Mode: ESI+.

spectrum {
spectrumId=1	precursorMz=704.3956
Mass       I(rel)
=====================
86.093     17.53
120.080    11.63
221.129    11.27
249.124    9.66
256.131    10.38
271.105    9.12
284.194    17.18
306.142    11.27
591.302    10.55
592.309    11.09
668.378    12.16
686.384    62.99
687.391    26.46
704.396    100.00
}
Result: Ion C34H54N7O9+, likely [M+H]+ of C34H53N7O9; structure open. Class: Carboxylic acids and derivatives. A better scan would help confirm this. Observed at 4.5 min.
Peak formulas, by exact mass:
- 120.080 C8H10N+
- 221.129 C12H17N2O2+
- 249.124 C13H17N2O3+
- 591.302 C29H43N4O9+ (loss of C5H11N3)
- 668.378 C34H50N7O7+ (loss of 2 H2O)
- 686.384 C34H52N7O8+ (loss of H2O)
- 704.396 precursor

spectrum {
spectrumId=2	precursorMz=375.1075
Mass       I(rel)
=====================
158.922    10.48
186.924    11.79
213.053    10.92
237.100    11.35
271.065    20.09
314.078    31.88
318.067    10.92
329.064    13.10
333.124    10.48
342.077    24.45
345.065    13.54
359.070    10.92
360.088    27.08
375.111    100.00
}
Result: Losses from the precursor: C2H6O to 329.064, C6H10O5 to 213.053. Observed at 4.4 min.

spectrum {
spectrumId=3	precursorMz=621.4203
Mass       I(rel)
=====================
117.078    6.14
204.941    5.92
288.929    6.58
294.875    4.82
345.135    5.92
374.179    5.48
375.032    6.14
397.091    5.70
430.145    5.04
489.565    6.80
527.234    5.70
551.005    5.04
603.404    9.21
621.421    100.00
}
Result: Tentative composition C30H62NaO11+. Another ion of the same compound would help confirm this. Observed at 5.9 min.

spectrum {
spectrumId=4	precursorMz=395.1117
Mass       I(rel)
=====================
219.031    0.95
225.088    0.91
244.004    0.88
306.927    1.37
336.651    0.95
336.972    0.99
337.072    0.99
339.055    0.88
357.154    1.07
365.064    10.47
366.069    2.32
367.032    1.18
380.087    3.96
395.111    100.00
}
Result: Tentatively Tangeritin, COc1ccc(-c2cc(=O)c3c(OC)c(OC)c(OC)c(OC)c3o2)cc1 (C20H20O7, [M+Na]+). Class: Flavonoids. Observed at 4.9 min.
Possible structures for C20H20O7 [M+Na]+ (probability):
- Tangeritin, COc1ccc(-c2cc(=O)c3c(OC)c(OC)c(OC)c(OC)c3o2)cc1, p=53%
- 5,6,7,8-tetramethoxy-2-(2-methoxyphenyl)chromen-4-one, COc1ccccc1-c1cc(=O)c2c(OC)c(OC)c(OC)c(OC)c2o1, p=5%
- Sinensetin, COc1ccc(-c2cc(=O)c3c(OC)c(OC)c(OC)cc3o2)cc1OC, p=4%
- not listed, p=38%
Peak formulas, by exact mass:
- 225.088 C13H14NaO2+ (loss of C7H6O5)
- 365.064 C18H14NaO7+ (loss of C2H6)
- 395.111 precursor

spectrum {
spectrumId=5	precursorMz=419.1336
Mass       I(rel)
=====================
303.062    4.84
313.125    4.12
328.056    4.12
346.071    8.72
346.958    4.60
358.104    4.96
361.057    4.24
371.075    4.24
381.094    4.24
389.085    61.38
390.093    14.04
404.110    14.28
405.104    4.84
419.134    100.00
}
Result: Ion C21H23O9+, likely [M+H]+ of C21H22O9; structure open. Class: Flavonoids. Observed at 5.7 min.
Peak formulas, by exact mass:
- 303.062 C19H11O4+ (loss of C2H12O5)
- 361.057 C17H13O9+ (loss of C4H10)
- 371.075 C19H15O8+ (loss of C2H8O)
- 389.085 C19H17O9+ (loss of C2H6)
- 419.134 precursor

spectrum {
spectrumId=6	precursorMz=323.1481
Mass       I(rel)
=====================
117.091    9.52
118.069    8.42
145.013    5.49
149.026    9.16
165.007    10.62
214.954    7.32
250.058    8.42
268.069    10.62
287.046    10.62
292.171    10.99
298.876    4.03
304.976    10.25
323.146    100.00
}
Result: The ion is C15H24NaO6+. Another ion of the same compound would help confirm this. Observed at 6.0 min.

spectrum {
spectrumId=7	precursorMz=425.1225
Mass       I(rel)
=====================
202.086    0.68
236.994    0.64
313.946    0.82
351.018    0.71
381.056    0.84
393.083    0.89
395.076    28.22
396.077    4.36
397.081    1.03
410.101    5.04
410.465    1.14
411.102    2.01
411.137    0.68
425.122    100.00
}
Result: Ion C21H22NaO8+, likely [M+Na]+ of C21H22O8; structure open. A better scan would help confirm this. Observed at 5.3 min.
Peak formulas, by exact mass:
- 395.076 C19H16NaO8+ (loss of C2H6)
- 425.122 precursor

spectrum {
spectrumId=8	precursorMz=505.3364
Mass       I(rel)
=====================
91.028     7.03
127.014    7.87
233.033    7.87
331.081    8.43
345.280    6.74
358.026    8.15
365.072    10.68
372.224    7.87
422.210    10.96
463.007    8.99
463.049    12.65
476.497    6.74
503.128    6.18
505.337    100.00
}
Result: Tentative composition C24H50NaO9+. Another ion of the same compound would help confirm this. Observed at 4.8 min.

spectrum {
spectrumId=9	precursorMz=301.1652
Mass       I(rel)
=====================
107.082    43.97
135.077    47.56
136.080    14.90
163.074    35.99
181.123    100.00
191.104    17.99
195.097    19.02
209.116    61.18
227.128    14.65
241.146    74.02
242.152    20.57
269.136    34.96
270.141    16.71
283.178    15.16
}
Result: The ion is C15H25O6+. Another ion of the same compound would help confirm this. Observed at 5.7 min.

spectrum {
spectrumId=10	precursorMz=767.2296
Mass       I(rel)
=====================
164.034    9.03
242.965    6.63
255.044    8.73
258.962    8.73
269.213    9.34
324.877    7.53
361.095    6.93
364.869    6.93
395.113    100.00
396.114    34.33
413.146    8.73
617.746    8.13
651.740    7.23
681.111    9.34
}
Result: Tentative composition C40H40NaO14+. Observed at 4.5 min.
Peak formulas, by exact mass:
- 269.213 C16H29O3+

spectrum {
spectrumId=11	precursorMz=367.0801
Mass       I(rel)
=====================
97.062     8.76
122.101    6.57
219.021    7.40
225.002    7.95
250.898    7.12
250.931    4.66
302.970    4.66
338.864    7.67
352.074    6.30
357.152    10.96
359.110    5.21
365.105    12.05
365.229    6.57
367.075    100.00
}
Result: Tentative composition C18H16NaO7+. A better scan would help confirm this. Observed at 4.9 min.

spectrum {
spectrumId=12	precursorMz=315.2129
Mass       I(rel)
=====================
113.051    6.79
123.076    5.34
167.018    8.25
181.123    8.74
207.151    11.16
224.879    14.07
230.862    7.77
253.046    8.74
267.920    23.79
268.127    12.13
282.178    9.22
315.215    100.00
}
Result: The ion is C15H32NaO5+. Another ion of the same compound would help confirm this. Observed at 4.6 min.

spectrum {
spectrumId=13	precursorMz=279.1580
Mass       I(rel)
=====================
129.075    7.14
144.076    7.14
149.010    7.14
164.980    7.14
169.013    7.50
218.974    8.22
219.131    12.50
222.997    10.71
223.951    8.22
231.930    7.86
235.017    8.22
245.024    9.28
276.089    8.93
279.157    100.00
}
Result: Tentative composition C14H24NaO4+. Another ion of the same compound would help confirm this. Observed at 5.0 min.

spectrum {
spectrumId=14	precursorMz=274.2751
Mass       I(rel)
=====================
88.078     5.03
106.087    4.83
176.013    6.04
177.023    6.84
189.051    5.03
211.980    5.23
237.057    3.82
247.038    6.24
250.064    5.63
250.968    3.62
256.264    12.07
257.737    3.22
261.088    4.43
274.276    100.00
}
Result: Losses from the precursor: H2O to 256.264. By mass alone: 106.087 C4H12NO2+. Observed at 5.4 min.

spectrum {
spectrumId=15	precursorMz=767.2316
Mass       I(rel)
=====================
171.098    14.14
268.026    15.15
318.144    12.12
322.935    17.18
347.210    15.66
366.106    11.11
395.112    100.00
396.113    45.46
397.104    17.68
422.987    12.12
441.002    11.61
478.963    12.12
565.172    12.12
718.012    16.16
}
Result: The ion is C40H40NaO14+. A better scan would help confirm this. Observed at 4.9 min.
Peak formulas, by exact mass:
- 171.098 C7H16NaO3+
- 441.002 C18H10NaO12+
- 565.172 C30H29O11+

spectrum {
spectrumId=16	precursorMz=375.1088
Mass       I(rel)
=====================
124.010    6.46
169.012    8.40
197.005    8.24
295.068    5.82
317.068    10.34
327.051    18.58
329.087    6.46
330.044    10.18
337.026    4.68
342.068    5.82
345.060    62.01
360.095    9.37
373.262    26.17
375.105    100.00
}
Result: Ion C19H19O8+, likely [M+H]+ of C19H18O8; structure open. Class: Flavonoids. Observed at 5.3 min.
Possible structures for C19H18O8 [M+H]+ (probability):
- 8,3'-Dihydroxy-5,6,7,4'-tetramethoxyflavone, COc1ccc(-c2cc(=O)c3c(OC)c(OC)c(OC)c(O)c3o2)cc1O, p=10%
- 8-Methoxycirsilineol, COc1cc(-c2cc(=O)c3c(O)c(OC)c(OC)c(OC)c3o2)ccc1O, p=6%
- not listed, p=84%
Peak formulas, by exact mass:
- 169.012 C7H5O5+
- 327.051 C17H11O7+ (loss of C2H8O)
- 345.060 C17H13O8+ (loss of C2H6)
- 375.105 precursor

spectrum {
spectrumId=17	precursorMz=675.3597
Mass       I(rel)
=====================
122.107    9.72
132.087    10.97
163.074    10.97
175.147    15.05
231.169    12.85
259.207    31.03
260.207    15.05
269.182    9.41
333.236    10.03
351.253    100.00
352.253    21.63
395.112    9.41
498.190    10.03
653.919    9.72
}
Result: Tentative composition C33H55O14+. A better scan would help confirm this. Observed at 4.9 min.
Peak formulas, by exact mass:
- 163.074 C10H11O2+
- 175.147 C13H19+
- 259.207 C18H27O+
- 351.253 C21H35O4+

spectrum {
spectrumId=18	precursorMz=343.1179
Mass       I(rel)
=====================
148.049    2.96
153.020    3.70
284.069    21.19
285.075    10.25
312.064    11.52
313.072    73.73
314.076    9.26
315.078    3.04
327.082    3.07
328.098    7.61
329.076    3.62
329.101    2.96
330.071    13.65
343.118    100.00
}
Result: Likely 6-Demethoxytangeretin, COc1ccc(-c2cc(=O)c3c(OC)cc(OC)c(OC)c3o2)cc1 or a close isomer (C19H18O6, [M+H]+). Observed at 4.9 min.
Possible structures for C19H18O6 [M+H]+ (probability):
- 6-Demethoxytangeretin, COc1ccc(-c2cc(=O)c3c(OC)cc(OC)c(OC)c3o2)cc1, p=23%
- Scutellarein tetramethyl ether, COc1ccc(-c2cc(=O)c3c(OC)c(OC)c(OC)cc3o2)cc1, p=11%
- COc1ccc(-c2coc3c(OC)c(OC)cc(OC)c3c2=O)cc1, p=4%
- not listed, p=62%
Peak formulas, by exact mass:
- 313.072 C17H13O6+ (loss of C2H6)
- 343.118 precursor

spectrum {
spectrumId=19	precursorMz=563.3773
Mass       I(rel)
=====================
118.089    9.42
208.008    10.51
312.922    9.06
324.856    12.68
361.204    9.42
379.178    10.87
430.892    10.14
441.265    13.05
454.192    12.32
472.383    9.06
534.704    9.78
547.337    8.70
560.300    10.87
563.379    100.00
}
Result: Tentative composition C27H56NaO10+. Another ion of the same compound would help confirm this. Observed at 5.4 min.

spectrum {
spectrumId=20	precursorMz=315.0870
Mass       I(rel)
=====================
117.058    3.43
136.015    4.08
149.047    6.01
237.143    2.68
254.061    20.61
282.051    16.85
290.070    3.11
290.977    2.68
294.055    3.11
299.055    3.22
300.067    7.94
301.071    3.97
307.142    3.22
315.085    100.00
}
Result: Ion C17H15O6+, likely [M+H]+ of C17H14O6; structure open. Observed at 4.7 min.

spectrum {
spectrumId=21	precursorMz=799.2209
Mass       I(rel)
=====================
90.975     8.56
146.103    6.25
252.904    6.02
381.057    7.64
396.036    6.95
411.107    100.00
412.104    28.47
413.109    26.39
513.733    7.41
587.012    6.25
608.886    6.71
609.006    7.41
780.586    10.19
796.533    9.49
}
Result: The ion is C40H40NaO16+. A better scan would help confirm this. Observed at 6.0 min.

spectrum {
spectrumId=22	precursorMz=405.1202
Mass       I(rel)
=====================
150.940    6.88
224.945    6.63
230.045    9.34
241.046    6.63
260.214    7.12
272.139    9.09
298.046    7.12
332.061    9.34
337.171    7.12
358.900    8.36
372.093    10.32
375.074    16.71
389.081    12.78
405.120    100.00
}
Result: The ion is C20H21O9+. A better scan would help confirm this. Observed at 6.0 min.

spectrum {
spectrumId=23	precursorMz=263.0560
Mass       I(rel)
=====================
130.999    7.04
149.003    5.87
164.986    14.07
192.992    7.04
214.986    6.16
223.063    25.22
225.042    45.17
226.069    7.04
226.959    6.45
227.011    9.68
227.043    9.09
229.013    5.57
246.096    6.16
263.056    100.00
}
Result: Likely siloxane background ion. A better scan would help confirm this. Observed at 4.8 min.

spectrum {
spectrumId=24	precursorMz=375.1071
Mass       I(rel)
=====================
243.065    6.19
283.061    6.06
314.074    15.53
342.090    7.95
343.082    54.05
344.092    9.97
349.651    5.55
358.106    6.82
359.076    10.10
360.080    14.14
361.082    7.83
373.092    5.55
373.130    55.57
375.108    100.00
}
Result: Ion C19H19O8+, likely [M+H]+ of C19H18O8; structure open. Observed at 5.7 min.
Possible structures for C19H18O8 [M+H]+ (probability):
- Eupatoretin, COc1ccc(-c2oc3cc(OC)c(OC)c(OC)c3c(=O)c2O)cc1O, p=7%
- 6,8-Di-C-methylmyricetin 3,4'-dimethyl ether, COc1c(O)cc(-c2oc3c(C)c(O)c(C)c(O)c3c(=O)c2OC)cc1O, p=4%
- not listed, p=89%
Peak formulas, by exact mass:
- 243.065 C14H11O4+ (loss of C5H8O4)
- 283.061 C16H11O5+ (loss of C3H8O3)
- 343.082 C18H15O7+ (loss of CH4O)
- 359.076 C18H15O8+ (loss of CH4)
- 375.108 precursor

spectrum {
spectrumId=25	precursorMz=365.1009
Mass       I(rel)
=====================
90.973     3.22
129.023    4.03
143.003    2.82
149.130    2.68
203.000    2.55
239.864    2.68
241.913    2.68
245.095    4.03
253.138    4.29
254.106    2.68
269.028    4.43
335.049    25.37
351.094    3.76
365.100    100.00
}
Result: The ion is C19H18NaO6+. A better scan would help confirm this. Observed at 5.3 min.

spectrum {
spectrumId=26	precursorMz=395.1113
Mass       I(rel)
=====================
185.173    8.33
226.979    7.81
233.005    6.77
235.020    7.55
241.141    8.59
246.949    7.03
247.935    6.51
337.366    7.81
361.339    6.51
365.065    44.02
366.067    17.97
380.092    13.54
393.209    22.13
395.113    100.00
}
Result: The ion is C20H20NaO7+. A better scan would help confirm this. Observed at 5.7 min.

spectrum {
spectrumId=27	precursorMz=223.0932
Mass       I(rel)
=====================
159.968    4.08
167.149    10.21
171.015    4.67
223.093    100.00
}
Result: The ion is C10H16NaO4+. Another ion of the same compound would help confirm this. Observed at 4.6 min.

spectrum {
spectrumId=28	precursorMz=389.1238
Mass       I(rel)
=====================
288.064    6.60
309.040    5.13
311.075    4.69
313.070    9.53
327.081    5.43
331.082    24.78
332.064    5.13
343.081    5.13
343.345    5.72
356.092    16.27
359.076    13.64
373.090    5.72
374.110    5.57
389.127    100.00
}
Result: Losses from the precursor: C2H6O to 343.081, C6H6 to 311.075. Observed at 5.3 min.

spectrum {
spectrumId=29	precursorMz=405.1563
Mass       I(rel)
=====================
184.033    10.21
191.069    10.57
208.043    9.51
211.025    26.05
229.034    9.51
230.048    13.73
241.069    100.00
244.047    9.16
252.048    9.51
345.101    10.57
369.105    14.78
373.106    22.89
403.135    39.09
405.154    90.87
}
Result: Ion C21H25O8+, likely [M+H]+ of C21H24O8; structure open. A better scan would help confirm this. Observed at 5.1 min.
Possible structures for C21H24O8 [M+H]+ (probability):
- Citromitin, COc1ccc(C2CC(=O)c3c(OC)c(OC)c(OC)c(OC)c3O2)cc1OC, p=36%
- COc1c(C)cc(C2CC(=O)c3c(OC)c(OC)c(OC)c(OC)c3O2)cc1O, p=6%
- not listed, p=58%
Peak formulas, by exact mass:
- 191.069 C11H11O3+
- 211.025 C9H7O6+ (loss of C12H18O2)
- 229.034 C9H9O7+ (loss of C12H16O)
- 241.069 C11H13O6+ (loss of C10H12O2)
- 405.154 precursor

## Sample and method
Organism: Citrus sinensis
Instrument: maXis 4G
Material: leaf
Extract: ethanol (100%)
Title: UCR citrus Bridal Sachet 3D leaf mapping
Keywords: citrus, orange, HLB, greening, leaf
